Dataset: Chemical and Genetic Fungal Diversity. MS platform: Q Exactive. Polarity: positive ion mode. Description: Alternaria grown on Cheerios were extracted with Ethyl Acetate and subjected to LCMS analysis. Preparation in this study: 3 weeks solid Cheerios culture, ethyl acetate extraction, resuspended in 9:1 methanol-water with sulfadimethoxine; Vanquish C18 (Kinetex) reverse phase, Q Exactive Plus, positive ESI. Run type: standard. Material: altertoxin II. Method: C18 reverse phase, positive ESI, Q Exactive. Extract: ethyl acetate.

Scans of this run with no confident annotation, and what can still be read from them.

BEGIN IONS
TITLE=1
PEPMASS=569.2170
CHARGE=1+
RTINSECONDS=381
334.1093 5
430.1180 3
435.1328 3
439.0941 2
472.1265 3
495.1562 4
528.1907 100 C29H24FN7NaO+ (C2H3N lost)
529.1937 18
569.2164 12 C31H27FN8NaO+ precursor
END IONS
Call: Best ion formula, uncertain: C31H27FN8NaO+. This ion alone may not settle the call.

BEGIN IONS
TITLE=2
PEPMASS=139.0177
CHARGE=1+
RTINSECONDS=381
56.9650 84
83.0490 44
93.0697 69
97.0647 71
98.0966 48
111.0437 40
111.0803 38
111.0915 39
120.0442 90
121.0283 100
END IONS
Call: Likely calcium adduct ion: CaC4H7N2O+. This scan alone may not settle the call.

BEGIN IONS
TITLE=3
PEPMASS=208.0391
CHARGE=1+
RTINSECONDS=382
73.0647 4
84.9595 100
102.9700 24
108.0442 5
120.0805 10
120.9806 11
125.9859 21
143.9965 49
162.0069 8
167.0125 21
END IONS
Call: Likely calcium adduct ion: CaC7H10N3O2+. This scan alone may not settle the call.

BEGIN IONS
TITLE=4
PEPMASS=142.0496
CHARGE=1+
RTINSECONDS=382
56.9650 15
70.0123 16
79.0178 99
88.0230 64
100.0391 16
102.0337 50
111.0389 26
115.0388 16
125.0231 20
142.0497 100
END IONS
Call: Best ion formula, uncertain: C6H8NO3+.

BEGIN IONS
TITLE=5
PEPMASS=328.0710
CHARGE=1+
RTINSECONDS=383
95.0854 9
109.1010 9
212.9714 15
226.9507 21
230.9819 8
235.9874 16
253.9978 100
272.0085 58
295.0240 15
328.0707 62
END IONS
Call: Likely iron adduct ion: FeC12H20N2O5+.

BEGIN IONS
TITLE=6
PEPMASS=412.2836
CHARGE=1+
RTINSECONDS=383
143.0852 9 C11H11+
170.1171 14 C9H16NO2+
182.1172 63 C10H16NO2+
196.0965 10 C10H14NO3+
196.1330 9 C11H18NO2+
213.1633 12 C16H21+
214.1069 100
225.1634 9 C17H21+
394.2732 19 C26H36NO2+ (H2O lost)
412.2830 38 C26H38NO3+ precursor
END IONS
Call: Composition C26H38NO3+; not identified further.

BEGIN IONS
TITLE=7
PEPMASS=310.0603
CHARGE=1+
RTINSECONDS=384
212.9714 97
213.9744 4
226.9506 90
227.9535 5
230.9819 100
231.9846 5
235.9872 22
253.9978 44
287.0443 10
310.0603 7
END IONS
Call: Reads as inorganic or metal-containing ion.

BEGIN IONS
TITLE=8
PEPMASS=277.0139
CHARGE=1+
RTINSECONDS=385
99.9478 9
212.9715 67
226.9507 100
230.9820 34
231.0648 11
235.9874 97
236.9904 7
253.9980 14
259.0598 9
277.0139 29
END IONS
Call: Reads as inorganic or metal-containing ion.

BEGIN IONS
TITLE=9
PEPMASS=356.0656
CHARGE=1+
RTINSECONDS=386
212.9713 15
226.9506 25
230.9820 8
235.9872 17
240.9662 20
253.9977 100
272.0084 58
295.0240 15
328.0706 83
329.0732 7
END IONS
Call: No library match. No formula scored well. Mass differences fit CO to 328.0706.

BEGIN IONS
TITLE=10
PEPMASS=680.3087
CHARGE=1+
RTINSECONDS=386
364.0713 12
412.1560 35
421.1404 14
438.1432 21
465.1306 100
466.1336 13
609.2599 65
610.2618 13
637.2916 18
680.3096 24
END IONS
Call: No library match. Candidate ion formulas, none certain: C34H50NO11S+ (96% of fragment height).

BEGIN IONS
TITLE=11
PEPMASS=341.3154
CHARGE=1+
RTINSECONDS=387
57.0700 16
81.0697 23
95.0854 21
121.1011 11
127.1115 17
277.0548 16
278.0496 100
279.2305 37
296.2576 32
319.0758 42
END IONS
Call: Best ion formula, uncertain: C20H41N2O2+. This ion alone may not settle the call. Some main peaks are unassigned, so the spectrum may be mixed.

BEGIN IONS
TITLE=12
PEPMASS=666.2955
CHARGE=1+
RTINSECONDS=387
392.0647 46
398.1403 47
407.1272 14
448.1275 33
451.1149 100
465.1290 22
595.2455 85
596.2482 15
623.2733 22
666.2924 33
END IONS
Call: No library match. Candidate ion formulas, none certain: C30H52NO11S2+ (95% of fragment height).

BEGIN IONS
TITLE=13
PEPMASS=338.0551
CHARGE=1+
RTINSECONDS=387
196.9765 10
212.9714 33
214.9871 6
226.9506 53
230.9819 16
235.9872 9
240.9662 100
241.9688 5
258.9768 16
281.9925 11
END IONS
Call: Reads as inorganic or metal-containing ion.

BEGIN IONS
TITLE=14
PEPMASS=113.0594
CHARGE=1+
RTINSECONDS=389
67.0542 2
69.0334 68 C4H5O+ (C2H4O lost)
69.0698 3 C5H9+ (CO2 lost)
70.0286 3
70.0367 2
70.0650 6
72.0807 2
79.0541 4
96.0805 10
113.0594 100 C6H9O2+ precursor
END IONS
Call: [M+H-H2O]+ of C6H10O3; best candidate, uncertain: (Hydroxyethyl)methacrylate, C=C(C)C(=O)OCCO.
Chance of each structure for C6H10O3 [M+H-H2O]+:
  (Hydroxyethyl)methacrylate, C=C(C)C(=O)OCCO 0.67
  something else 0.33

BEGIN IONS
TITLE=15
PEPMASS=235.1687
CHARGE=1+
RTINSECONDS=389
57.0700 14 C4H9+ (*C(C)(C)C)
123.0437 1 C7H7O2+
179.1062 21 C11H15O2+ (*c1cc(C=O)cc(C(C)(C)C)c1O)
180.1095 1
217.0853 1
235.1686 100 C15H23O2+ precursor
END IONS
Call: Likely 3,5-Ditert-butyl-4-hydroxybenzaldehyde, CC(C)(C)c1cc(C=O)cc(C(C)(C)C)c1O (C15H22O2, [M+H]+).
Chance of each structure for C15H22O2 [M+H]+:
  3,5-Ditert-butyl-4-hydroxybenzaldehyde, CC(C)(C)c1cc(C=O)cc(C(C)(C)C)c1O 0.88
  3,5-Di-tert-butylsalicylaldehyde, CC(C)(C)c1cc(C=O)c(O)c(C(C)(C)C)c1 0.06
  something else 0.06

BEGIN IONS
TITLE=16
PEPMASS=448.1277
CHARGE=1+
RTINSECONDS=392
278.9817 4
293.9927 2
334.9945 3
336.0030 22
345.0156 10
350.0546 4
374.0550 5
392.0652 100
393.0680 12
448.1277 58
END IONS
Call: Reads as metal adduct ion.

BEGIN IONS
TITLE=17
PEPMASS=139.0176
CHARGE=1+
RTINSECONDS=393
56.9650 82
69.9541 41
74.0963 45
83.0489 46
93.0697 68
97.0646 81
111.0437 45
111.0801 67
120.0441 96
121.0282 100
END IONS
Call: Likely calcium adduct ion: CaC4H7N2O+. This scan alone may not settle the call.

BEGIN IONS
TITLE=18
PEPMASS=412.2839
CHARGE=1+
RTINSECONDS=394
143.0852 9 C11H11+
170.1171 17 C9H16NO2+
182.1171 67 C10H16NO2+
196.0963 10 C10H14NO3+
213.1631 15 C16H21+
214.1068 100
225.1634 9 C17H21+
231.1737 11 C16H23O+
394.2728 25 C26H36NO2+ (H2O lost)
412.2834 54 C26H38NO3+ precursor
END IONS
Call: Composition C26H38NO3+; not identified further.

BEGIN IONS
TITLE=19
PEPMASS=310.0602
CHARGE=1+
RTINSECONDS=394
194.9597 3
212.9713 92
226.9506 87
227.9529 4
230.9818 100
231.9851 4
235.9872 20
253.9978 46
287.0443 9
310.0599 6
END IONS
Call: Reads as inorganic or metal-containing ion.

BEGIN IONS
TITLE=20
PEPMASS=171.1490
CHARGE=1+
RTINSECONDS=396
72.0443 38 C3H6NO+ (C6H13N lost)
83.0853 12 C6H11+ (C3H8N2O lost)
89.0707 67 C3H9N2O+ (C6H10 lost)
100.1118 29 C6H14N+ (C3H5NO lost)
109.1009 9 C8H13+ (CH6N2O lost)
130.0496 7
130.9661 8
148.9766 26
153.0906 7
171.1487 100 C9H19N2O+ precursor
END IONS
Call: Likely formula C9H18N2O ([M+H]+, ion C9H19N2O+).

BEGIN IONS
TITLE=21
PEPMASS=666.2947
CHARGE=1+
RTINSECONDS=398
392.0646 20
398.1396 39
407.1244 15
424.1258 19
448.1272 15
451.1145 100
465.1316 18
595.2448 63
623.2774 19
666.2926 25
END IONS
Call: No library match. No formula scored well.

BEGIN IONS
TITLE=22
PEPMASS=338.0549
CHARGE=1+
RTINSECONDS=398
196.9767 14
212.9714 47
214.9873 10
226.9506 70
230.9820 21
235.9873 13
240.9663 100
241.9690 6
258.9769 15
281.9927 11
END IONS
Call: Reads as inorganic or metal-containing ion.

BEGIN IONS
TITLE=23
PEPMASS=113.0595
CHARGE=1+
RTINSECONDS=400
67.0542 2
68.0494 2
69.0334 66 C4H5O+ (C2H4O lost)
69.0698 4 C5H9+ (CO2 lost)
70.0287 3
70.0367 2
70.0650 5
79.0541 4
96.0806 8
113.0594 100 C6H9O2+ precursor
END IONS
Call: [M+H-H2O]+ of C6H10O3; best candidate, uncertain: (Hydroxyethyl)methacrylate, C=C(C)C(=O)OCCO.
Chance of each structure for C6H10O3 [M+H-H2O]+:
  (Hydroxyethyl)methacrylate, C=C(C)C(=O)OCCO 0.67
  something else 0.33

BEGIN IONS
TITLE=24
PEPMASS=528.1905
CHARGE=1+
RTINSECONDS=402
95.0852 2 C7H11+
186.1481 7
242.0753 4 C8H9N7NaO+
334.1095 11 C18H13FN5O+
430.1167 2 C23H14FN7Na+ (C6H10O lost)
435.1323 5
439.0955 4 C26H13FN4NaO+ (C3H11N3 lost)
454.1166 2 C25H14FN7Na+ (C4H10O lost)
495.1560 5
528.1903 100 C29H24FN7NaO+ precursor
END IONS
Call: [M+Na]+ of C29H24FN7O; best candidate, uncertain: Adavivint, CC(C)CC(=O)Nc1cncc(-c2ccc3[nH]nc(-c4nc5c(-c6cccc(F)c6)cncc5[nH]4)c3c2)c1. This scan alone may not settle the call.
Chance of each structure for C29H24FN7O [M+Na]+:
  Adavivint, CC(C)CC(=O)Nc1cncc(-c2ccc3[nH]nc(-c4nc5c(-c6cccc(F)c6)cncc5[nH]4)c3c2)c1 0.57
  something else 0.43

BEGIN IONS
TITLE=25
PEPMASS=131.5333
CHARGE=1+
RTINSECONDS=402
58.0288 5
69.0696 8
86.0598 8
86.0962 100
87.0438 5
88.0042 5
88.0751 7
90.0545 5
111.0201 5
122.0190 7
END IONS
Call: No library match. No formula scored well.

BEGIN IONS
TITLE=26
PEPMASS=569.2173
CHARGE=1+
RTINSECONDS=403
334.1086 6
430.1169 3
435.1329 4
439.0949 2
454.1154 2
472.1266 3
495.1563 4
528.1904 100 C29H24FN7NaO+ (C2H3N lost)
529.1936 17
569.2165 13 C31H27FN8NaO+ precursor
END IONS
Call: Best ion formula, uncertain: C31H27FN8NaO+. This ion alone may not settle the call.

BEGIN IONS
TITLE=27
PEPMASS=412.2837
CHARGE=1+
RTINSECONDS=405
143.0853 9 C11H11+
170.1172 15 C9H16NO2+
182.1171 73 C10H16NO2+
196.0964 11 C10H14NO3+
213.1633 14 C16H21+
214.1069 100
225.1633 10 C17H21+
384.2893 8 C25H38NO2+ (CO lost)
394.2731 25 C26H36NO2+ (H2O lost)
412.2834 55 C26H38NO3+ precursor
END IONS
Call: Composition C26H38NO3+; not identified further.

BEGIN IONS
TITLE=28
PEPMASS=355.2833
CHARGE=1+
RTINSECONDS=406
69.0698 43 C5H9+
81.0697 40 C6H9+
83.0853 51 C6H11+
95.0853 50 C7H11+
97.1010 54 C7H13+
109.1010 39 C8H13+
253.9977 90
272.0084 54
328.0706 100
355.2830 83 C21H39O4+ precursor
END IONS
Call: Composition C21H39O4+; not identified further.

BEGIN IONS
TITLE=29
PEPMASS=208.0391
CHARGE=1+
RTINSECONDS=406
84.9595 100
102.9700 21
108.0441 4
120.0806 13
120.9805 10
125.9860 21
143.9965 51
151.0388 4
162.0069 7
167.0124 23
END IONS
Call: Likely calcium adduct ion: CaC7H10N3O2+. This scan alone may not settle the call.

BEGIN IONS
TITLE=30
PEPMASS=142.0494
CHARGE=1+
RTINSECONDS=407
55.0180 5 C3H3O+ (C3H5NO2 lost)
70.0651 5 C4H8N+ (C2O3 lost)
72.0808 5
97.0283 9 C5H5O2+ (CH3NO lost)
100.0391 19 C4H6NO2+ (C2H2O lost)
100.1118 11
115.0387 18 C5H7O3+ (HCN lost)
124.0391 6 C6H6NO2+ (H2O lost)
125.0231 18 C6H5O3+ (NH3 lost)
142.0496 100 C6H8NO3+ precursor
END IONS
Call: Composition C6H8NO3+; not identified further. This scan alone may not settle the call.
